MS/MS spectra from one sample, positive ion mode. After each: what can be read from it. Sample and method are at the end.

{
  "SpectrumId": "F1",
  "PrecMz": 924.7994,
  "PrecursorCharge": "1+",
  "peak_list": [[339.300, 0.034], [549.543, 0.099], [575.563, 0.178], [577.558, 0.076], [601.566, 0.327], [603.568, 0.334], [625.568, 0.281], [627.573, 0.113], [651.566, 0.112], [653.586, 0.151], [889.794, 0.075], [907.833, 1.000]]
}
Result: Ion formula probably C59H106NO6+. Eluted at 27.6 min.

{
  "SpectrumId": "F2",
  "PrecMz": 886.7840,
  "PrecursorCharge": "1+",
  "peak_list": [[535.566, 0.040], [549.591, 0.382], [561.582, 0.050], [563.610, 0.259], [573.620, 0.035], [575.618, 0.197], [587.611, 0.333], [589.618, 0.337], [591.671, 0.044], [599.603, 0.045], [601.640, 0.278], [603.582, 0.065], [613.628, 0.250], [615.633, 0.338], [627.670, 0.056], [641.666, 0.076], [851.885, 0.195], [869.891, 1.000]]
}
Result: Ion formula probably C56H104NO6+. Eluted at 27.7 min.

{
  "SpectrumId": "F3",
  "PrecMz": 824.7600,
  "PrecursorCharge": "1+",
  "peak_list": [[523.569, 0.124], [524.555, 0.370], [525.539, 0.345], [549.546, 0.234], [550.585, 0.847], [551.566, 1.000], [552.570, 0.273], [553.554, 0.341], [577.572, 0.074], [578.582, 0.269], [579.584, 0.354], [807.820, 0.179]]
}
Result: Ion formula probably C51H100NO6+. The selected precursor is its M+2 isotope peak. Eluted at 27.7 min.

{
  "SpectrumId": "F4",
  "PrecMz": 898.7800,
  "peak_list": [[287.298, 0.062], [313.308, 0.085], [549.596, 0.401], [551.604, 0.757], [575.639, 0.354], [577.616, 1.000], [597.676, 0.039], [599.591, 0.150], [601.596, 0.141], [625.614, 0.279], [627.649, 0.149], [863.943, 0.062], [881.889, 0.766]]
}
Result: Ion formula probably C57H104NO6+. A better scan would help confirm this. Estimated probability 0.86. Eluted at 27.8 min.
Peak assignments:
- 625.614: C40H81O4+
- 549.596: C38H77O+

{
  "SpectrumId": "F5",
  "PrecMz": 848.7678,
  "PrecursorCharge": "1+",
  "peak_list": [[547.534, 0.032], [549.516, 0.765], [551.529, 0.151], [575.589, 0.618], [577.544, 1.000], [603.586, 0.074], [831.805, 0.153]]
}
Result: Ion formula C53H102NO6+; adduct and structure open. A better scan would help confirm this. Eluted at 27.8 min.

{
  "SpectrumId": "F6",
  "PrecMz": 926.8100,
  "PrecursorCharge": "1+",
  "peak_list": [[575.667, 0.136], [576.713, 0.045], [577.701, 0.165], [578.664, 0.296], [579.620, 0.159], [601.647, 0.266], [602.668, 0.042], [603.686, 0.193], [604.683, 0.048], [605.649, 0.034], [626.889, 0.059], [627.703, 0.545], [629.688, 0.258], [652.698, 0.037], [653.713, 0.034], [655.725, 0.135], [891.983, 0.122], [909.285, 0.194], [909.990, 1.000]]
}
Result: Ion formula probably C59H106NO6+. The selected precursor is its M+2 isotope peak. Eluted at 27.8 min.

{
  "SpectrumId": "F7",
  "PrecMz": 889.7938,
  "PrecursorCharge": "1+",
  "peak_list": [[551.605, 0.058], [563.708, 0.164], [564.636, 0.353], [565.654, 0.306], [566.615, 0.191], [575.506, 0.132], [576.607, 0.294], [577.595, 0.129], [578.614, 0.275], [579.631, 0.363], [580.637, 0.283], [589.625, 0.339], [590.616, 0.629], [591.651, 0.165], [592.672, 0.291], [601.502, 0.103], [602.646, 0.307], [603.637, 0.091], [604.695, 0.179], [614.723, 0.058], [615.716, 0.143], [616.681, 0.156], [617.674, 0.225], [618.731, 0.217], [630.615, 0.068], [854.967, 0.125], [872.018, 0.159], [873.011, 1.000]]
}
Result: Ion formula probably C55H105N2O6+. This ion alone may not settle the call. Eluted at 27.8 min.

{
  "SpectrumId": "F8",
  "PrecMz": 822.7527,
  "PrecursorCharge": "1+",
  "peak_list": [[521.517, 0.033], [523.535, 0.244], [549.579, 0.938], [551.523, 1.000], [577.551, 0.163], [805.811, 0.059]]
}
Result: Ion formula probably C51H100NO6+. A better scan would help confirm this. Eluted at 27.9 min.

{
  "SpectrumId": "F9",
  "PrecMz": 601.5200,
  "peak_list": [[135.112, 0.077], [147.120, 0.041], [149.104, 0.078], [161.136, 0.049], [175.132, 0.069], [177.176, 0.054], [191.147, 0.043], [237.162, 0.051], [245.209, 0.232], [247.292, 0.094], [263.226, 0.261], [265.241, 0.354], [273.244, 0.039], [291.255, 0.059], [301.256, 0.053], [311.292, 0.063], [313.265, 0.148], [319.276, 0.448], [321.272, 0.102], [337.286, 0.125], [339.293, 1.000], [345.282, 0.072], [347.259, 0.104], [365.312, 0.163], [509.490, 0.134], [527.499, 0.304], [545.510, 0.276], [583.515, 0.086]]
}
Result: Ion formula probably C39H69O4+. A better scan would help confirm this. Eluted at 27.9 min.

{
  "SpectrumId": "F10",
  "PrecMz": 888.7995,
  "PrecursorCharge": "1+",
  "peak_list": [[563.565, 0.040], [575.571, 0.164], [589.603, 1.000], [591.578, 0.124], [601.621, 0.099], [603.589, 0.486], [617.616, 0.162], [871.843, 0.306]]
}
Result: Ion formula C56H106NO6+; adduct and structure open. A better scan would help confirm this. Eluted at 28.0 min.

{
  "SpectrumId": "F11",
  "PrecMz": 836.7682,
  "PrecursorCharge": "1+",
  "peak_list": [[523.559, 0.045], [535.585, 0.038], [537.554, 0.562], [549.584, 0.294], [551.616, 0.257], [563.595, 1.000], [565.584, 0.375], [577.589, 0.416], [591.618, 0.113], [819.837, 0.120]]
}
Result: Ion formula C52H102NO6+; adduct and structure open. A better scan would help confirm this. Eluted at 28.0 min.

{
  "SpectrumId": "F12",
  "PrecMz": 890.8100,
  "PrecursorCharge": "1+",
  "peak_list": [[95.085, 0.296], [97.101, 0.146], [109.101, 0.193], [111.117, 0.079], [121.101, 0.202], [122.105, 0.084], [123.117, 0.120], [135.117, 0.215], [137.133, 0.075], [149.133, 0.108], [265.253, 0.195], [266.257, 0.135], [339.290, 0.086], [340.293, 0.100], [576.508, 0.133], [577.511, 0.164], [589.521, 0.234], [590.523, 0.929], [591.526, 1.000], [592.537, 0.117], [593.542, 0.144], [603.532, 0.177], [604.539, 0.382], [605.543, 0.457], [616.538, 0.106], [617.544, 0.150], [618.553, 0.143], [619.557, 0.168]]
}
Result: Ion formula probably C56H106NO6+. The selected precursor is its M+2 isotope peak. Eluted at 28.0 min.

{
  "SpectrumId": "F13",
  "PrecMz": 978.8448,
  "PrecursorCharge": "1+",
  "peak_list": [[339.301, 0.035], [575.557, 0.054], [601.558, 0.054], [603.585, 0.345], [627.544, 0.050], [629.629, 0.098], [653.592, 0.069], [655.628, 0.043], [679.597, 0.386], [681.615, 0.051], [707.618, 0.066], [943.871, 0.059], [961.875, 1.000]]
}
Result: Ion formula probably C63H112NO6+. Much of the strong signal is not assigned to this ion. Eluted at 28.1 min.

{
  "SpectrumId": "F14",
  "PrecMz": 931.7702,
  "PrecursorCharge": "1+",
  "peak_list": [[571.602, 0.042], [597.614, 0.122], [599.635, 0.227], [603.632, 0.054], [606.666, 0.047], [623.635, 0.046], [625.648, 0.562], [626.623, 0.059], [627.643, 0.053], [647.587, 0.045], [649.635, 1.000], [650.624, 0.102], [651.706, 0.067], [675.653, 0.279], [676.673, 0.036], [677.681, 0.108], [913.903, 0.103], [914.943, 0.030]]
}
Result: Ion formula probably C59H104NaO6+. A better scan would help confirm this. Eluted at 28.1 min.

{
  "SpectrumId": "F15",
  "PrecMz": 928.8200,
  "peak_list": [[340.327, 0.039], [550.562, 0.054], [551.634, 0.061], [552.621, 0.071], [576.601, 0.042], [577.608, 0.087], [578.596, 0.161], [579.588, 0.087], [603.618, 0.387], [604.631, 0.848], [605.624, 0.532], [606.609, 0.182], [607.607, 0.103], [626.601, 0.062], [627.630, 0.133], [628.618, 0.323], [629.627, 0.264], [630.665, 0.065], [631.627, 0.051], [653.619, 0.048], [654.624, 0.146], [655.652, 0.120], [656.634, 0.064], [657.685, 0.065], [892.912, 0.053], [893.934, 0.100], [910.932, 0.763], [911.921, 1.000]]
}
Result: Ion formula C59H108NO6+; adduct and structure open. The selected precursor is its M+2 isotope peak. Eluted at 28.1 min.

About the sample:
Source: Homo sapiens
Mass spectrometer: LTQ Orbitrap Velos
Study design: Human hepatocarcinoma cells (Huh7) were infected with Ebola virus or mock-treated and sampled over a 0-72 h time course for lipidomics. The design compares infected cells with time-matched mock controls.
This injection: method: lipidomics LC-MS/MS positive mode, LTQ Orbitrap Velos; extract: chloroform/methanol lipid phase (MPLEx); material: hepatocarcinoma cell line cells; treatment: Ebola virus infection; time: 24 h
Dataset: Hepatocarcinoma cell line Lipidome response to Ebola (GNPS)
